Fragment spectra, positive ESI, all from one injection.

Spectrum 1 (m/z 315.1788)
{91.0540, 11} C7H7+
{93.0696, 7} C7H9+
{117.0694, 92} C9H9+
{119.0487, 2}
{121.0643, 100} C8H9O+
{133.0853, 22} C6H13O3+
{147.0797, 7} C10H11O+
{165.0903, 37} C10H13O2+
{187.1109, 9} C13H15O+
{209.1164, 5} C12H17O3+
{233.1498, 24}
{245.1499, 7}
{297.2195, 2}
Assignment: Tentatively 2-[2-[2-[2-(2-phenoxyethoxy)ethoxy]ethoxy]ethoxy]ethanol, OCCOCCOCCOCCOCCOc1ccccc1 (C16H26O6, [M+H]+). tR 16.2 min.
Chance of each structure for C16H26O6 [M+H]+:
  0.62 2-[2-[2-[2-(2-phenoxyethoxy)ethoxy]ethoxy]ethoxy]ethanol, OCCOCCOCCOCCOCCOc1ccccc1
  0.38 something else

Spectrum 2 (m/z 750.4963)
{103.0385, 47} C4H7O3+
{117.0540, 100} C5H9O3+
{121.0642, 22} C8H9O+
{133.0851, 10} C6H13O3+
{135.0796, 5} C9H11O+
{147.0796, 18} C10H11O+
{149.0951, 7} C10H13O+
{161.0798, 12} C7H13O4+
{163.1107, 5} C11H15O+
{165.0900, 12} C10H13O2+
{184.0723, 15} C9H12O4+•
{247.2042, 50} C17H27O+
{261.2196, 9} C18H29O+
{291.2301, 30} C19H31O2+
Assignment: Likely CCCCCCCCCc1ccc(OCCOCCOCCOCCOCCOCCOCCOCCOCCOCCOCC(=O)OC)cc1 (C38H68O13, [M+NH4]+). tR 16.3 min.
Chance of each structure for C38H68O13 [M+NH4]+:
  0.72 CCCCCCCCCc1ccc(OCCOCCOCCOCCOCCOCCOCCOCCOCCOCCOCC(=O)OC)cc1
  0.05 CCCCCCCCCc1ccc(OCCOCCOCCOCCOCCOCCOCCOCCOCCOCCOCCC(=O)O)cc1
  0.23 something else

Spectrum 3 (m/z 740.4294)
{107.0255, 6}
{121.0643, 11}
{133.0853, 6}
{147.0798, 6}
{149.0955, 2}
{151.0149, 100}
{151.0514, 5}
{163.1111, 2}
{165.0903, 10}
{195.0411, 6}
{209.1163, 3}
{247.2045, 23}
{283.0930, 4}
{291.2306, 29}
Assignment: Low-mass fragments fit 133.0853 C6H13O3+, 121.0643 C8H9O+. Tentative formulas, best first: C35H67NO13P+ 0.22; C40H63NNaO10+ 0.08. tR 16.3 min.

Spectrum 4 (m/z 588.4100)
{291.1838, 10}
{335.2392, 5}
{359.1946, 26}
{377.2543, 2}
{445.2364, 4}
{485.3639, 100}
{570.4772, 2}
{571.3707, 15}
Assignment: Ion formula probably C31H58NO9+. A better scan would help confirm this. tR 16.3 min.

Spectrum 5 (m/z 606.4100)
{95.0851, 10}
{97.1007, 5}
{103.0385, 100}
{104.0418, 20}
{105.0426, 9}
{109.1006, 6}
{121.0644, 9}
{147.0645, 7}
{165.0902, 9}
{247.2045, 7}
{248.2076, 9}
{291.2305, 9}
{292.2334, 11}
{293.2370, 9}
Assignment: Low-mass fragments fit 147.0645 C6H11O4+, 121.0644 C8H9O+, 109.1006 C8H13+, 103.0385 C4H7O3+, 95.0851 C7H11+. tR 16.5 min.

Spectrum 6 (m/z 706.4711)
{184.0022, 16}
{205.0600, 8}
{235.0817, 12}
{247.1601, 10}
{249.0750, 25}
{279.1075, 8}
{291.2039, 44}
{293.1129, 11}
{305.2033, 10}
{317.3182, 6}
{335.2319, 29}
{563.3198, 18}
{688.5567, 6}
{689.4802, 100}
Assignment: Ion formula probably C36H68NO12+. A better scan would help confirm this. tR 16.5 min.

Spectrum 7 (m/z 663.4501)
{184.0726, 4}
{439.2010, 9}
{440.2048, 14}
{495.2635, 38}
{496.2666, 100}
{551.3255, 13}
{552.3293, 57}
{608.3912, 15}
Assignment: Likely Tris(2,4-di-tert-butylphenyl)phosphate, CC(C)(C)c1ccc(OP(=O)(Oc2ccc(C(C)(C)C)cc2C(C)(C)C)Oc2ccc(C(C)(C)C)cc2C(C)(C)C)c(C(C)(C)C)c1 (C42H63O4P, [M+H]+). Much of the strong signal is not assigned to this ion. tR 16.6 min.

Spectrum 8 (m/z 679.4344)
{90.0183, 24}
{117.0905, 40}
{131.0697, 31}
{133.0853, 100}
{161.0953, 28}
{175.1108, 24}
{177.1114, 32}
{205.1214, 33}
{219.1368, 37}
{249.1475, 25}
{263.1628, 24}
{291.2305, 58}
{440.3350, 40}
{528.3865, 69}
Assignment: Low-mass fragments fit 133.0853 C6H13O3+, 131.0697 C6H11O3+, 117.0905 C6H13O2+. Tentative formulas, best first: C33H63N2O12+ 0.15. tR 16.7 min.

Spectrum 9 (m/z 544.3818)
{184.0002, 7}
{219.0516, 5}
{291.1826, 13} C17H25NO3+•
{315.1367, 31}
{333.1897, 4} C16H29O7+
{335.2138, 7}
{401.1837, 21}
{403.2275, 3}
{404.2267, 3}
{421.3358, 3}
{441.3177, 100} C25H45O6+
{509.3266, 4}
{526.3491, 11} C29H50O8+•
{527.3539, 38} C29H51O8+ (loss of NH3)
Assignment: Ion formula probably C29H54NO8+. A better scan would help confirm this. tR 16.8 min.
Chance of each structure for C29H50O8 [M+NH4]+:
  0.24 CCCCCCCCCc1ccc(OCCOCCOCCOCCOCCOCCC(=O)OC)cc1
  0.03 CCCCCCCCCc1ccc(OCCOCCOCCOCCOCCOCCCC(=O)O)cc1
  0.73 something else

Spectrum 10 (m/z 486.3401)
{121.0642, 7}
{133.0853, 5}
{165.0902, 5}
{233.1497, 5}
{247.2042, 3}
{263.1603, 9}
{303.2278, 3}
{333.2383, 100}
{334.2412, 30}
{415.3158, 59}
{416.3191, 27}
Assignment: Ion formula probably C26H48NO7+. A better scan would help confirm this. Much of the strong signal is not assigned to this ion. tR 16.8 min.

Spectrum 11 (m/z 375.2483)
{104.0702, 2}
{115.0749, 34} C6H11O2+
{116.0782, 3}
{164.0909, 3}
{245.1497, 11} C14H22NaO2+
{270.2778, 2}
{305.1707, 4} C16H26NaO4+ (loss of C5H10)
{315.2276, 49} C19H32NaO2+ (loss of C2H4O2)
{375.2488, 100} precursor
Assignment: Ion formula probably C21H36NaO4+. This ion alone may not settle the call. tR 16.9 min.

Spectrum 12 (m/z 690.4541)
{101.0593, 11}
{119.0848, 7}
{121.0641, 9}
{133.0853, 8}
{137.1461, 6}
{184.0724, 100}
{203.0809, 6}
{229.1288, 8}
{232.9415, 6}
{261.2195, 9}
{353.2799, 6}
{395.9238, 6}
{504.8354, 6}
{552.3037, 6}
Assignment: Low-mass fragments fit 133.0853 C6H13O3+, 121.0641 C8H9O+, 119.0848 C9H11+, 101.0593 C5H9O2+. tR 17.0 min.

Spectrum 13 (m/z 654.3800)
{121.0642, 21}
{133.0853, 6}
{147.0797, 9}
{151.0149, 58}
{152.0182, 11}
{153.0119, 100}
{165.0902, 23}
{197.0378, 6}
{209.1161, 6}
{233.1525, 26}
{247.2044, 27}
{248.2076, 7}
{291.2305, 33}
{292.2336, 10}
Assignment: Low-mass fragments fit 133.0853 C6H13O3+, 121.0642 C8H9O+. tR 17.1 min.

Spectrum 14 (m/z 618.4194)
{103.0386, 44} C4H7O3+
{117.0542, 100} C5H9O3+
{117.0906, 11} C6H13O2+
{121.0643, 23} C8H9O+
{133.0853, 16} C6H13O3+
{147.0798, 13} C10H11O+
{149.0954, 5} C10H13O+
{161.0801, 14} C7H13O4+
{165.0903, 30} C10H13O2+
{209.1163, 11} C12H17O3+
{247.2046, 35} C17H27O+
{261.2201, 8} C18H29O+
{291.2307, 52} C19H31O2+
{305.2463, 11} C20H33O2+
Assignment: [M+NH4]+ of C32H56O10; a weak lead is CCCCCCCCCc1ccc(OCCOCCOCCOCCOCCOCCOCCOCC(=O)OC)cc1 or something close to it. tR 17.2 min.
Chance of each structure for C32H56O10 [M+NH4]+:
  0.35 CCCCCCCCCc1ccc(OCCOCCOCCOCCOCCOCCOCCOCC(=O)OC)cc1
  0.23 CCCCCCCCCc1ccc(OCCOCCOCCOCCOCCOCCOCCOCCC(=O)O)cc1
  0.42 something else

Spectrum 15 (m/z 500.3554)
{121.0642, 45} C8H9O+
{131.0697, 19} C6H11O3+
{133.0853, 33}
{147.0798, 13} C10H11O+
{165.0903, 60} C10H13O2+
{177.1113, 8}
{183.1010, 5} C10H15O3+
{191.1420, 9} C13H19O+
{209.1164, 22} C12H17O3+
{247.2045, 38} C17H27O+
{271.1526, 100} C14H23O5+
{291.2305, 57} C19H31O2+
{315.1795, 8} C16H27O6+
{359.2569, 5}
Assignment: [M+NH4]+ of C27H46O7; a weak lead is CCCCCCCCCc1ccc(OCCOCCOCCOCCOCCC(=O)OC)cc1 or something close to it. tR 17.2 min.
Chance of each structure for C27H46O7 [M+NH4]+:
  0.41 CCCCCCCCCc1ccc(OCCOCCOCCOCCOCCC(=O)OC)cc1
  0.04 CCCCCCCCCc1ccc(OCCOCCOCCOCCOCCCC(=O)O)cc1
  0.55 something else

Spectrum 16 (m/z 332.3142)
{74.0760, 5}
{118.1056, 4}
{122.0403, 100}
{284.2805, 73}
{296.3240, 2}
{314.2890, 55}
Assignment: Ion formula probably C19H42NO3+. A better scan would help confirm this. Much of the strong signal is not assigned to this ion. tR 17.3 min.

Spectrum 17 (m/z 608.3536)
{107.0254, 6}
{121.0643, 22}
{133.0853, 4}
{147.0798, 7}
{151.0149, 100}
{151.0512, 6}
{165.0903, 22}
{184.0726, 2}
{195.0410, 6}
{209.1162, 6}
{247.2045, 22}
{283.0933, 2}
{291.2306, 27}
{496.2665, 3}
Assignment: Low-mass fragments fit 121.0643 C8H9O+. Tentative formulas, best first: C29H55NO10P+ 0.48. tR 17.3 min.

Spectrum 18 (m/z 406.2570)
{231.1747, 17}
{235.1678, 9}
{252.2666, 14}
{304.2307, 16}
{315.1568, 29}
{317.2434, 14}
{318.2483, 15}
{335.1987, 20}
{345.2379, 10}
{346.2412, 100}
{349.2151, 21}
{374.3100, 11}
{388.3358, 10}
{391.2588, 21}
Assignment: Ion formula probably C23H36NO5+. A better scan would help confirm this. tR 17.5 min.

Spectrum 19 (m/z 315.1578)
{95.0852, 1} C7H11+
{106.0859, 1}
{111.0800, 1} C7H11O+
{123.0800, 1} C8H11O+
{139.0748, 2} C8H11O2+
{177.0903, 4} C11H13O2+
{187.1111, 1} C13H15O+
{233.1500, 3}
{245.1500, 3}
{259.0954, 6} C15H15O4+ (loss of C4H8)
{259.1685, 1} C17H23O2+ (loss of C2O2)
{287.1631, 3} C18H23O3+ (loss of CO)
{296.2939, 1}
{315.1579, 100} precursor
Assignment: Ion formula probably C19H23O4+. A better scan would help confirm this. tR 17.5 min.

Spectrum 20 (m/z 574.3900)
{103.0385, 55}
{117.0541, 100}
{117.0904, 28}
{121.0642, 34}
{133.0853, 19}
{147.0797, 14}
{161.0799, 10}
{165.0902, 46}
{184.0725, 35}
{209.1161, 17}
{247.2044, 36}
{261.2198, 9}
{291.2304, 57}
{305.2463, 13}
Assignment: Low-mass fragments fit 133.0853 C6H13O3+, 121.0642 C8H9O+, 117.0904 C6H13O2+, 117.0541 C5H9O3+, 103.0385 C4H7O3+. Tentative formulas, best first: C30H56NO9+ 0.17. tR 17.6 min.

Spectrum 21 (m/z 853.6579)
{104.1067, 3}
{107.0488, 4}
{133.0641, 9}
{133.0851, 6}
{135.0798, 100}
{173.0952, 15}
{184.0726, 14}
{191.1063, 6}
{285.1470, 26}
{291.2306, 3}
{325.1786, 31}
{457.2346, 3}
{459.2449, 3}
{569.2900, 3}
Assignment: Low-mass fragments fit 135.0798 C9H11O+, 133.0851 C6H13O3+. tR 17.8 min.

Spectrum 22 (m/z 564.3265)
{93.0694, 3}
{107.0253, 5}
{121.0641, 41} C8H9O+
{133.0851, 2}
{147.0796, 9} C10H11O+
{149.0954, 2}
{151.0147, 100}
{151.0510, 4}
{165.0900, 18} C10H13O2+
{195.0408, 3}
{209.1163, 4}
{247.2043, 21} C17H27O+
{291.2302, 12} C19H31O2+
Assignment: Ion formula probably C25H52NNaO9P+. This ion alone may not settle the call. tR 17.8 min.

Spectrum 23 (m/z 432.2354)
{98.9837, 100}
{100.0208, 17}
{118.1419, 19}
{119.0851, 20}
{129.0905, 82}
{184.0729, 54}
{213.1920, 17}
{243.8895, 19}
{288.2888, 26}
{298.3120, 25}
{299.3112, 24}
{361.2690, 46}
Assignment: Low-mass fragments fit 129.0905 C7H13O2+, 119.0851 C9H11+. tR 17.8 min.

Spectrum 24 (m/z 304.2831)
{118.0845, 3}
{122.0807, 15} C4H12NO3+
{174.1923, 3}
{256.2620, 37} C16H34NO+ (loss of CH4O2)
{304.2830, 100} precursor
Assignment: Ion C17H38NO3+, likely [M+H]+ of C17H37NO3; structure open. tR 18.0 min.
Chance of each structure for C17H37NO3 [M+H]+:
  0.11 [dodecyl-bis(2-hydroxyethyl)azaniumyl]methanolate, CCCCCCCCCCCC[N+](C[O-])(CCO)CCO
  0.05 N,N-bis(2-hydroxyethyl)tridecan-1-amine oxide, CCCCCCCCCCCCC[N+]([O-])(CCO)CCO
  0.84 something else

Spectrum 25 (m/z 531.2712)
{103.0386, 4}
{117.0543, 3}
{119.0851, 100} C9H11+
{121.0635, 2}
{133.0644, 14} C9H9O+
{165.0904, 3}
{247.2060, 2}
{390.3069, 16}
Assignment: Ion formula probably C33H39O6+. tR 18.1 min.

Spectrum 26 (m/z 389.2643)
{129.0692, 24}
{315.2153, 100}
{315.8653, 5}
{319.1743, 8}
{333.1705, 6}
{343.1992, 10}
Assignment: Low-mass fragments fit 129.0692 C10H9+. tR 18.1 min.

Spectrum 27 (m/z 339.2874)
{90.1079, 6}
{95.0854, 13} C7H11+
{97.1007, 12} C7H13+
{109.1000, 7} C8H13+
{111.1167, 9} C8H15+
{121.1008, 13} C9H13+
{135.1162, 13} C10H15+
{200.9064, 6}
{219.1734, 16}
{247.2386, 6}
{339.2877, 100} precursor
Assignment: Composition C21H39O3+; not identified further. tR 18.2 min.

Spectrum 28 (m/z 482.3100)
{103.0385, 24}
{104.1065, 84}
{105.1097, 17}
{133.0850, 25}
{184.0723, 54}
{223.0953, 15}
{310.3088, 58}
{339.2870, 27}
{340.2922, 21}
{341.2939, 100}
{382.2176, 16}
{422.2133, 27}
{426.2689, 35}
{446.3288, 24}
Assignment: Low-mass fragments fit 104.1065 C5H14NO+, 103.0385 C4H7O3+. tR 18.3 min.

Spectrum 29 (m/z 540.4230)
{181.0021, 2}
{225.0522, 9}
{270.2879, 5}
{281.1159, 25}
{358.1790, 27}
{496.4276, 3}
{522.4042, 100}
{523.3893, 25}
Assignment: Ion formula probably C31H58NO6+. A better scan would help confirm this. tR 18.4 min.

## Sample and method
Species: Homo sapiens
Instrument: LTQ Orbitrap Velos
Preparation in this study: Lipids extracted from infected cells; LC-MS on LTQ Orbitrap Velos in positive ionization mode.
Sample: method: lipidomics, positive ionization, LTQ Orbitrap Velos; material: cells; dose: MOI 5; time: 72 h post-infection; treatment: mock infection; strain: 2B4
Project: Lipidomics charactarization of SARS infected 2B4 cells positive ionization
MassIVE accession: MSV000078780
